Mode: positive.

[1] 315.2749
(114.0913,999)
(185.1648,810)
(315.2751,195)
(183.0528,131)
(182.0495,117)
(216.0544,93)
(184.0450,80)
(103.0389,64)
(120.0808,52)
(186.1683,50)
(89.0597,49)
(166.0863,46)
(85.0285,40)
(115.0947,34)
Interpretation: Ranked ion formulas (unconfirmed): C16H35N4O2+ (61% of fragment height). The first would be C16H34N4O2 as [M+H]+. Under C16H35N4O2+: fragments: 185.1648 C10H21N2O+, 166.0863 C9H12NO2+, 120.0808 C8H10N+, 114.0913 C6H12NO+, 85.0285 C4H5O2+. RT = 0.5 min

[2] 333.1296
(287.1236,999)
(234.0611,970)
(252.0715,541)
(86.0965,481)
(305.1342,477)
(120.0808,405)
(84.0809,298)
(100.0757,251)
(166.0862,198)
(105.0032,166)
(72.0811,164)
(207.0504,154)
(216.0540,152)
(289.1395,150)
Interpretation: Losses from the precursor: CO to 305.1342, CO2 to 289.1395, CH2O2 to 287.1236. Ranked ion formulas (unconfirmed): C13H21N2O8+ (82% of fragment height). The first would be C13H20N2O8 as [M+H]+. Under C13H21N2O8+: fragment formulas: 305.1342 C12H21N2O7+, 289.1395 C12H21N2O6+, 287.1236 C12H19N2O6+, 252.0715 C8H14NO8+, 234.0611 C8H12NO7+, 207.0504 C7H11O7+, 166.0862 C9H12NO2+, 120.0808 C8H10N+, 100.0757 C5H10NO+, 86.0965 C5H12N+, 84.0809 C5H10N+, 72.0811 C4H10N+. RT = 0.5 min

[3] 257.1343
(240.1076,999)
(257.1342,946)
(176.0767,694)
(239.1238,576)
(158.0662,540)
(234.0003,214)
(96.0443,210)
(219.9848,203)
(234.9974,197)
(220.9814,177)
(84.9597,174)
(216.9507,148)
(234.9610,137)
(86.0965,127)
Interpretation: Losses from the precursor: NH3 to 240.1076, H2O to 239.1238. RT = 0.3 min

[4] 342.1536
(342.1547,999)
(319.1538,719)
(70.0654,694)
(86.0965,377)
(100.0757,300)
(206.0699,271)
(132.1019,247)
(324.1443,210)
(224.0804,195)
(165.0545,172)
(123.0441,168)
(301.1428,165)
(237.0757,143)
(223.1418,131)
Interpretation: Losses from the precursor: H2O to 324.1443. Small ions: 132.1019 C6H14NO2+, 123.0441 C7H7O2+, 100.0757 C5H10NO+, 86.0965 C5H12N+, 70.0654 C4H8N+. Commonly read as 86.0965 (leucine or isoleucine immonium), 70.0654 (proline immonium), though other structures fit. RT = 0.4 min

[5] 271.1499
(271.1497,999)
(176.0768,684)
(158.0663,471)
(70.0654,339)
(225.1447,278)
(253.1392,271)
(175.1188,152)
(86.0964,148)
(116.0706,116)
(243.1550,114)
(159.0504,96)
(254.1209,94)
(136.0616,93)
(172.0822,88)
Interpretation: Losses from the precursor: H2O to 253.1392, CO to 243.1550, CH2O2 to 225.1447. Small ions: 70.0654 C4H8N+. Commonly read as 70.0654 (proline immonium), though other structures fit. RT = 0.3 min

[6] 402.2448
(271.1498,999) "C10H19N6O3+"
(289.1603,874) "C10H21N6O4+"
(303.1757,210)
(86.0965,169) "C5H12N+"
(132.1019,122) "C6H14NO2+"
(253.1399,105) "C10H17N6O2+"
(176.0768,102)
(152.0567,90) "C5H6N5O+"
(290.1667,85)
(272.1530,82)
(158.0663,77)
(225.1450,74)
(272.1320,70)
(137.0458,66) "C5H5N4O+"
Interpretation: Ion formula probably C16H32N7O5+. A better scan would help confirm this. RT = 0.4 min.
Possible structures for C16H31N7O5 [M+H]+ (probability): Asn-Leu-Arg, CC(C)CC(NC(=O)C(N)CC(N)=O)C(=O)NC(CCCN=C(N)N)C(=O)O 0.06 | asparagylisoleucylarginine, CCC(C)C(NC(=O)C(N)CC(N)=O)C(=O)NC(CCCN=C(N)N)C(=O)O 0.04 | none of these 0.90

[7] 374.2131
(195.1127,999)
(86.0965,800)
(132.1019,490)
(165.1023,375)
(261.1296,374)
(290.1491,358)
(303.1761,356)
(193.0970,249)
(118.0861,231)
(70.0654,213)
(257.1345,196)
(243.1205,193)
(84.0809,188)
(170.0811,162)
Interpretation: Small ions: 165.1023 C9H13N2O+, 132.1019 C6H14NO2+, 118.0861 C5H12NO2+, 86.0965 C5H12N+, 84.0809 C5H10N+, 70.0654 C4H8N+. Commonly read as 86.0965 (leucine or isoleucine immonium), 84.0809 (lysine or pipecolate immonium), 70.0654 (proline immonium), though other structures fit. RT = 0.4 min

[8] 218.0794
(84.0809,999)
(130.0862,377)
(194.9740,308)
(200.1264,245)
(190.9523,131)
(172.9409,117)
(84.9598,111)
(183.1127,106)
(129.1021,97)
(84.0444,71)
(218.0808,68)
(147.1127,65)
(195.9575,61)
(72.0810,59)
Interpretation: Small ions: 130.0862 C6H12NO2+, 84.0809 C5H10N+, 84.0444 C4H6NO+, 72.0810 C4H10N+. Commonly read as 84.0809 (lysine or pipecolate immonium), though other structures fit. RT = 0.2 min

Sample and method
Species: Homo sapiens
MS platform: Q Exactive
Study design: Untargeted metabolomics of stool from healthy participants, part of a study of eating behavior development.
Method: C18 RP-UHPLC, Q Exactive, positive mode
Clinical group: healthy
Extract: ethanol-water (9:1)
Material: stool
Data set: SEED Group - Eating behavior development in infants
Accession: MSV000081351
